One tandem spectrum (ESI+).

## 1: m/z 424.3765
m/z:422.3323, relInt:7
m/z:382.3237, relInt:14
m/z:364.2985, relInt:8
m/z:336.3203, relInt:12
m/z:265.2423, relInt:9
m/z:247.2347, relInt:8
m/z:160.1363, relInt:24
m/z:154.0871, relInt:7, label:C8H12NO2+
m/z:135.1170, relInt:21, label:C10H15+
m/z:121.1032, relInt:18
m/z:119.0889, relInt:11
m/z:118.0877, relInt:100, label:C5H12NO2+
m/z:116.0719, relInt:11, label:C5H10NO2+
m/z:95.0880, relInt:9
-> Best ion formula, uncertain: C26H50NO3+. Eluted at 496 s.

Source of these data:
Source given for the study: animalia
MS platform: maXis
Preparation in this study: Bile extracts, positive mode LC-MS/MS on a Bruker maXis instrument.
Method: positive mode LC-MS/MS, maXis
Material: bile
Project: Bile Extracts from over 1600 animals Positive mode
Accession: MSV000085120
